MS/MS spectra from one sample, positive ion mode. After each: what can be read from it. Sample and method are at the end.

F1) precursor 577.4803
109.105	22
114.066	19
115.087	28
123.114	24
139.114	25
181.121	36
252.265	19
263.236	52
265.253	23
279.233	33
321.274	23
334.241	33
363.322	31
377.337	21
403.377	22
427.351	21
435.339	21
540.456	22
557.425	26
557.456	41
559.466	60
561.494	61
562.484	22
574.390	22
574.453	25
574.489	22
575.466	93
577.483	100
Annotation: Ion formula probably C36H65O5+. A better scan would help confirm this. Retention 11.9 min.

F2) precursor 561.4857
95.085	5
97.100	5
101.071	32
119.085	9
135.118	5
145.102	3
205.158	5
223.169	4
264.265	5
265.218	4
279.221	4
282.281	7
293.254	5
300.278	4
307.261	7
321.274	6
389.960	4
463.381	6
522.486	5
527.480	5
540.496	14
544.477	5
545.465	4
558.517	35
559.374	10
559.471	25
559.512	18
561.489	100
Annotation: Ion formula probably C36H65O4+. A better scan would help confirm this. Retention 11.8 min.

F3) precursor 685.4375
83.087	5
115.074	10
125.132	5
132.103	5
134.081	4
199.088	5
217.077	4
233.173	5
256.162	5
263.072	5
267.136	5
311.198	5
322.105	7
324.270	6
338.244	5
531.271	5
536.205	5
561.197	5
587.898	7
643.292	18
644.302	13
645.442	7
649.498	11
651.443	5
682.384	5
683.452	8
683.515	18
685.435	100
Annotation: Ion formula probably C42H63NaO4P+. This ion alone may not settle the call. Retention 11.9 min.

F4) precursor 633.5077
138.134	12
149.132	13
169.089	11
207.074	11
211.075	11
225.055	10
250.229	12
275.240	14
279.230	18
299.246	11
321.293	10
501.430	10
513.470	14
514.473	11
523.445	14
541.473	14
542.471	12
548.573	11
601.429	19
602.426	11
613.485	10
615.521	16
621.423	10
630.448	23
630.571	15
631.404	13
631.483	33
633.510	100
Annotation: Ion formula probably C39H69O6+. A better scan would help confirm this. Retention 12.0 min.

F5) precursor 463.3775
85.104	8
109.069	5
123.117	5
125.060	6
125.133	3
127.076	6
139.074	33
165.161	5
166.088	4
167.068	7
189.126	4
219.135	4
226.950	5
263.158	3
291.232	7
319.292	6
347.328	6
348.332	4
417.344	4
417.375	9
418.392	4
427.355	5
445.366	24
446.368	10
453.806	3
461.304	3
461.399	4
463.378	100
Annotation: Ion formula probably C29H51O4+. Retention 11.8 min.
Ranked candidates for C29H50O4 [M+H]+: 0.20 Alpha-Tocospiro A, CC(=O)C1(O)C(C)=C(C)C(=O)C12CCC(C)(CCCC(C)CCCC(C)CCCC(C)C)O2 | 0.07 CC(=O)C12OC(C)(CCCC(C)CCCC(C)CCCC(C)C)CCC1(O)C(=O)C(C)=C2C | 0.05 CC1=C2CCC(C)(CCCC(C)CCCC(C)CCCC(C)C)OC23OC3(C)C(C)(O)C1=O | 0.68 something else
Assigned peaks: 123.117 = C9H15+ | 125.060 = C7H9O2+ | 127.076 = C7H11O2+ | 139.074 = C8H11O2+ | 189.126 = C13H17O+ | 219.135 = C14H19O2+ | 291.232 = C19H31O2+ (loss of C10H20O2) | 347.328 = C24H43O+ (loss of C5H8O3) | 427.355 = C29H47O2+ (loss of 2 H2O) | 445.366 = C29H49O3+ (loss of H2O) | 463.378 = C29H51O4+ (precursor)

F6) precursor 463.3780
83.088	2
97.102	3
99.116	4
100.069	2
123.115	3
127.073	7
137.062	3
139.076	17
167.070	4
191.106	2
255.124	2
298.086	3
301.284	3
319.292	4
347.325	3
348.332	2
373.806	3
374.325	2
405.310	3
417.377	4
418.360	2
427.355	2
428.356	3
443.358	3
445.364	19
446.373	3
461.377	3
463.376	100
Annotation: Ion formula probably C29H51O4+. A better scan would help confirm this. Retention 11.8 min.

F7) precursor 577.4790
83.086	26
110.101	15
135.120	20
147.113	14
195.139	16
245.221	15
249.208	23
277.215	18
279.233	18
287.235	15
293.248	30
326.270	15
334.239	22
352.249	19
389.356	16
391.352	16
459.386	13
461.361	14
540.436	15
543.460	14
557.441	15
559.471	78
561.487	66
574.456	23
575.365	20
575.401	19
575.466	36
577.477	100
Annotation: Ion formula probably C36H65O5+. Retention 11.9 min.

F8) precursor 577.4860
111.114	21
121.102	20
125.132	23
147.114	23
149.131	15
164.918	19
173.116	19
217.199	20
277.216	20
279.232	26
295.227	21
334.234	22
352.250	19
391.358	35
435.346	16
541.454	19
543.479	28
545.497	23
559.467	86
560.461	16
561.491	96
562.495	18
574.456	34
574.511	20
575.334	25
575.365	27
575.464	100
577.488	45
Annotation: Ion formula probably C36H65O5+. A better scan would help confirm this. Retention 12.0 min.

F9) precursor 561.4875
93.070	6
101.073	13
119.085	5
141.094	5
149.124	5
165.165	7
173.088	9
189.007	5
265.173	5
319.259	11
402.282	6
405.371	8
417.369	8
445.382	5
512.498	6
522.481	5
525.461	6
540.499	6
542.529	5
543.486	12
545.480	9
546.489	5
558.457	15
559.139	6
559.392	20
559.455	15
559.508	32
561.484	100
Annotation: Ion formula probably C36H65O4+. A better scan would help confirm this. Retention 11.9 min.

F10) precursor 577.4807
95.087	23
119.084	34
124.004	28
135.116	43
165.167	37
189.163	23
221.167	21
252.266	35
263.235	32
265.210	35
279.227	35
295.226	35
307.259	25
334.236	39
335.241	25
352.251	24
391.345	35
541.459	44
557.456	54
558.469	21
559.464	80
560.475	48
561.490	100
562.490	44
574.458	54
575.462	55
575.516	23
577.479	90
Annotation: Ion formula probably C36H65O5+. Retention 11.9 min.

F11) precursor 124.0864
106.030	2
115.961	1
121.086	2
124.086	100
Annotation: Ion formula probably C6H10N3+. Retention 11.8 min.

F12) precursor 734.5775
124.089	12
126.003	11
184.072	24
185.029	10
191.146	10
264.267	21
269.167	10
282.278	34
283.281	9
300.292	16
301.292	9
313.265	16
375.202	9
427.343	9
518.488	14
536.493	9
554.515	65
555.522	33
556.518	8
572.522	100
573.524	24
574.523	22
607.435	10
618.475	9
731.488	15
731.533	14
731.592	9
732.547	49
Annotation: Ion C40H80NO10+, likely [M+H]+ of C40H79NO10; structure open. Class: Sphingolipids. Retention 11.8 min.
Assigned peaks: 126.003 = CH4NO6+ | 185.029 = C4H9O8+ | 264.267 = C18H34N+ | 282.278 = C18H36NO+ | 427.343 = C25H47O5+ | 554.515 = C34H68NO4+ (loss of C6H12O6) | 572.522 = C34H70NO5+ (loss of C6H10O5) | 607.435 = C32H63O10+ (loss of C8H17N)

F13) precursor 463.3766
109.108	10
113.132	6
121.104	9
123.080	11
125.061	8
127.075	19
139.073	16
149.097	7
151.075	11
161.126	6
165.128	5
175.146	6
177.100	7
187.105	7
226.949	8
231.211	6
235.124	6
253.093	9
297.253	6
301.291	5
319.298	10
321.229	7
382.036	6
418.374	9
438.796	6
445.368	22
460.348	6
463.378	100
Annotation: Ion formula probably C29H51O4+. Retention 11.9 min.

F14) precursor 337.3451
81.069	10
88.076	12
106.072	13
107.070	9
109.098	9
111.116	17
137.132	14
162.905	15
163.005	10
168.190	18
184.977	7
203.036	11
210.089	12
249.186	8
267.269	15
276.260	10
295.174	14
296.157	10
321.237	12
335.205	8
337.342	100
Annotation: Ion formula probably C23H45O+. This ion alone may not settle the call. Retention 12.0 min.

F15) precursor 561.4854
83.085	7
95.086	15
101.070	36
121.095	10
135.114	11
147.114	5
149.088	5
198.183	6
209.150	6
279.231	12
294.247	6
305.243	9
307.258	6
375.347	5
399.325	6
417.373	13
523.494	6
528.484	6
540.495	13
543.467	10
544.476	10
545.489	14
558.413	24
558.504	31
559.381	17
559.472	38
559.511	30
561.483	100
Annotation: Ion formula probably C36H65O4+. A better scan would help confirm this. Retention 11.9 min.

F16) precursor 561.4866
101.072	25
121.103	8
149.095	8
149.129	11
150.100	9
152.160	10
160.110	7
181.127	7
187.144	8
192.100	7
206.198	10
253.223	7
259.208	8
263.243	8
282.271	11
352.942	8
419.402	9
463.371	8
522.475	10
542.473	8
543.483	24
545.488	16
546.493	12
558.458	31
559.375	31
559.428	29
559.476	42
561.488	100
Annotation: Ion formula probably C36H65O4+. A better scan would help confirm this. Retention 11.9 min.

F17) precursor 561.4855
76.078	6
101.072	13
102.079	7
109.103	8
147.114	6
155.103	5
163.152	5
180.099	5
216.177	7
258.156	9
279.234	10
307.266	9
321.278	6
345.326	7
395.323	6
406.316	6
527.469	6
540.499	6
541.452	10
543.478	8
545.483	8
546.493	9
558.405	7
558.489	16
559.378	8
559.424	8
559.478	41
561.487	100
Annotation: Ion formula probably C36H65O4+. A better scan would help confirm this. Retention 11.9 min.

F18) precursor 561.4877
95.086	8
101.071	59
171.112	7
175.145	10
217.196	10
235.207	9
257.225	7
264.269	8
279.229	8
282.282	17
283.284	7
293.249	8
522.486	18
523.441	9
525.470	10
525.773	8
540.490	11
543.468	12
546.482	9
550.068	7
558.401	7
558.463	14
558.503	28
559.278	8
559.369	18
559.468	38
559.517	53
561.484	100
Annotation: Ion formula probably C36H65O4+. A better scan would help confirm this. Much of the strong signal is not assigned to this ion. Retention 11.9 min.

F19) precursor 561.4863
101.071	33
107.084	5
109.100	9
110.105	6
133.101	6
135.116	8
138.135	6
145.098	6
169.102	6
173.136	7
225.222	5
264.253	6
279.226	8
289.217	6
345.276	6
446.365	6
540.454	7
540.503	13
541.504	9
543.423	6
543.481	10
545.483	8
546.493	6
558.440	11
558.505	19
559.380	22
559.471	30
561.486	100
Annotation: Ion formula probably C36H65O4+. A better scan would help confirm this. Retention 11.9 min.

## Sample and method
Species: Mus musculus
MS platform: maXis
Run details: material: feces; method: reverse phase C18, ESI positive, maXis Impact HD; treatment: high-fat diet; time: 5 months; strain: C57Bl/6; antibiotics: none; health: FVB, NASH driven HCC; extract: ethanol-water (9:1)
Study: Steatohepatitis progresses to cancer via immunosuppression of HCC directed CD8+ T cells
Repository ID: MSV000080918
